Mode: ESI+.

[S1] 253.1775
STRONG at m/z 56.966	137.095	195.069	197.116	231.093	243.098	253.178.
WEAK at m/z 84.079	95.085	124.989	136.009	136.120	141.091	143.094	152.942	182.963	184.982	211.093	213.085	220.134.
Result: Mass differences fit C4H8 to 197.116. By mass alone: 141.091 C8H13O2+. tR 14.3 min.

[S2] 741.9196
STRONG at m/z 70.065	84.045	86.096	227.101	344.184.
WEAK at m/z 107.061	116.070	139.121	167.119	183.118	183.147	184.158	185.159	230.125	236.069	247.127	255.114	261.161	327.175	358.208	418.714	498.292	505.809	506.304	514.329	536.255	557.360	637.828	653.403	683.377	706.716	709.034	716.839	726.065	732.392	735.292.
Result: By mass alone: 116.070 C5H10NO2+, 107.061 C6H7N2+, 70.065 C4H8N+. tR 11.6 min.

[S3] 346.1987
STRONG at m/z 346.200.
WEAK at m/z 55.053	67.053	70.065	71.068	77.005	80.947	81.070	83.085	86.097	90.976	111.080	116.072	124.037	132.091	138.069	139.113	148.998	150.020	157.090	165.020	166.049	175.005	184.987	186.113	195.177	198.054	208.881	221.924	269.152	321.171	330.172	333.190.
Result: Tentative composition C18H29NNaO4+. tR 15.2 min.

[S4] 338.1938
STRONG at m/z 142.047 [C4H9NNaO3+]	237.147	338.194 [precursor].
WEAK at m/z 70.064 [C4H8N+]	115.078	120.080	142.078	143.048	156.953	174.978	207.112	208.087	221.152 [C12H22NaO2+]	234.103	238.147.
Result: Tentative composition C16H29NNaO5+. A better scan would help confirm this. tR 13.1 min.

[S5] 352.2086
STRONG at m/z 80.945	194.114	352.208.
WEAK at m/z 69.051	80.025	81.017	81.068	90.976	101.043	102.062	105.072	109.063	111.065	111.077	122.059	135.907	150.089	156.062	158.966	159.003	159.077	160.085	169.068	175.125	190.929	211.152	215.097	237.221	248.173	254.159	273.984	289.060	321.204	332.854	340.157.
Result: Composition C17H31NNaO5+; not identified further. Another ion of the same compound would help confirm this. tR 14.0 min.

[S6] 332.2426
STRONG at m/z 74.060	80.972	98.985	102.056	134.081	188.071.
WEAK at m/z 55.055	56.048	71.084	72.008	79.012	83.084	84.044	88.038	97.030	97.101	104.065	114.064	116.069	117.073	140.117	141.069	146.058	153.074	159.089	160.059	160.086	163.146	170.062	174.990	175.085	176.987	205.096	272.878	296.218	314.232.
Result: C17H34NO5+; most likely C17H33NO5 as [M+H]+. No structure assigned. tR 13.6 min.

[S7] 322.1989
STRONG at m/z 322.198 [precursor].
WEAK at m/z 158.109 [C12H14+•]	166.048 [C6H9NNaO3+]	209.939	237.144	260.896.
Result: A weak lead: FA 12:0;O amide of homoserine lactone, C16H29NO4, [M+Na]+. Another ion of the same compound would help confirm this. tR 13.9 min.

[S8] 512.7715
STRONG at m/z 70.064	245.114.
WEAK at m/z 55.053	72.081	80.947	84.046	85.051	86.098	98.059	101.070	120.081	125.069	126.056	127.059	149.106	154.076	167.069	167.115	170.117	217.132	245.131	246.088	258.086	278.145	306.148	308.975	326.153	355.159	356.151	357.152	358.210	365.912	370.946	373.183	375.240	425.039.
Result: By mass alone: 120.081 C8H10N+, 101.070 C4H9N2O+, 72.081 C4H10N+. tR 12.6 min.

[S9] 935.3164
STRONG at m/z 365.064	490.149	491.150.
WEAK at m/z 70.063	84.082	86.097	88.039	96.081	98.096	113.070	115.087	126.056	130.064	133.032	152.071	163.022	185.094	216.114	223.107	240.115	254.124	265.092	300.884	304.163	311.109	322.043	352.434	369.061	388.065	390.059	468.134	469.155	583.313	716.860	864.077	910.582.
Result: By mass alone: 152.071 C8H10NO2+, 115.087 C5H11N2O+, 98.096 C6H12N+, 96.081 C6H10N+, 86.097 C5H12N+. tR 12.4 min.

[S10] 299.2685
STRONG at m/z 86.096 [C5H12N+]	103.124 [C5H15N2+]	197.154 [C12H21O2+].
WEAK at m/z 70.065 [C4H8N+]	79.054 [C6H7+]	84.958	85.064	87.098	91.029	101.002	103.058	104.128	105.033 [C7H5O+]	116.072	118.921	119.035	120.084	122.097 [C8H12N+]	130.074	140.143 [C9H18N+]	141.093	165.086	172.073	194.166	195.055	195.116	205.125	217.936	220.933	241.130	253.098	269.087	282.245	299.269 [precursor].
Result: C17H35N2O2+; most likely C17H34N2O2 as [M+H]+. No structure assigned. tR 11.9 min.
Structure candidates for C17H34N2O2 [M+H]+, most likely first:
N-[5-(hexanoylamino)pentyl]hexanamide, CCCCCC(=O)NCCCCCNC(=O)CCCCC, p=14%
not listed, p=86%

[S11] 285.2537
STRONG at m/z 72.080 [C4H10N+]	89.107 [C4H13N2+]	197.153 [C12H21O2+ (C4H12N2 lost)]	268.229.
WEAK at m/z 71.011	73.064 [C4H9O+]	73.084	98.062	108.080	114.093	115.089	127.052	145.051	150.100	159.066	198.157	224.039	228.891	242.917	262.110	269.231	285.256 [precursor].
Result: C16H33N2O2+; most likely C16H32N2O2 as [M+H]+. No structure assigned. A better scan would help confirm this. tR 11.7 min.
Structure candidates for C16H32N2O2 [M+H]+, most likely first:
CCCCCC(=O)CCCCCC(=O)NCCCCN (in silico), p=10%
CCCCCCCCCC(=O)CC(=O)NCCCCN (in silico), p=3%
not listed, p=87%

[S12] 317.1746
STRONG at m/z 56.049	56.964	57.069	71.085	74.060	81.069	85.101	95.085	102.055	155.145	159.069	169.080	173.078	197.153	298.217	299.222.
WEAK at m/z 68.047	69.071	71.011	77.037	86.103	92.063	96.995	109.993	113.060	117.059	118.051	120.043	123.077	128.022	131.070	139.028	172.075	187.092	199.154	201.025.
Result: Tentative composition C19H25O4+. Some main peaks are unassigned, so the spectrum may be mixed. tR 14.5 min.

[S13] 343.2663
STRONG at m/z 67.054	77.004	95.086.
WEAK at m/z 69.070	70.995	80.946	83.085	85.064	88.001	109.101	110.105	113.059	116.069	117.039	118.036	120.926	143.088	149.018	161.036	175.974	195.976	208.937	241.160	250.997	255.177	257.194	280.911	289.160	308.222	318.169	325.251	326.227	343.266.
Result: By mass alone: 113.059 C6H9O2+, 109.101 C8H13+, 83.085 C6H11+, 69.070 C5H9+, 67.054 C5H7+. tR 14.7 min.

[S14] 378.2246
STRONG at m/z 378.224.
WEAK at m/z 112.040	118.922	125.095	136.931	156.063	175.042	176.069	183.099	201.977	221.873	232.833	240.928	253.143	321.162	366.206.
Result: Composition C19H33NNaO5+; not identified further. Another ion of the same compound would help confirm this. tR 14.9 min.

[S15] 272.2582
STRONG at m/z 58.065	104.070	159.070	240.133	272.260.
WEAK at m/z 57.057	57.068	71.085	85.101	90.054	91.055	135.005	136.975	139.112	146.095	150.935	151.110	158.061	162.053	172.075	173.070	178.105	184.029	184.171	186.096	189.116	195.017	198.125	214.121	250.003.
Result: By mass alone: 85.101 C6H13+, 71.085 C5H11+, 58.065 C3H8N+. tR 14.1 min.

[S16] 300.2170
STRONG at m/z 74.060 [C3H8NO+]	102.055 [C4H8NO2+].
WEAK at m/z 55.054 [C4H7+]	69.069	74.024 [C2H4NO2+]	81.069 [C6H9+]	83.085 [C6H11+]	84.044 [C4H6NO+]	95.087	97.101 [C7H13+]	103.059	121.101 [C9H13+]	163.149 [C12H19+]	164.151	181.158 [C12H21O+].
Result: C16H30NO4+; most likely C16H29NO4 as [M+H]+. No structure assigned. Class: Carboxylic acids and derivatives. tR 13.9 min.
Structure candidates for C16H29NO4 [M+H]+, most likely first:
3-hydroxy-C12 homoserine lactone, CCCCCCCCCC(O)CC(=O)NC1CCOC1=O, p=20%
CCCCCC(O)CCCCCC(=O)NC1CCOC1=O (in silico), p=6%
not listed, p=74%

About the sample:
Organism or sample type: Pseudomonas aeruginosa
Instrument: timsTOF Pro
Preparation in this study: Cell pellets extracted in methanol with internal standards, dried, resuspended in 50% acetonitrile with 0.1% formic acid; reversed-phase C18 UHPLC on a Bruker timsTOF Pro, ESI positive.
Run details: method: reversed-phase C18 LC-MS, ESI positive, timsTOF Pro; medium: LB medium; extract: methanol; material: bacterial cell pellet; time: grown to OD600 about 2; strain: isolate MHH16798
Data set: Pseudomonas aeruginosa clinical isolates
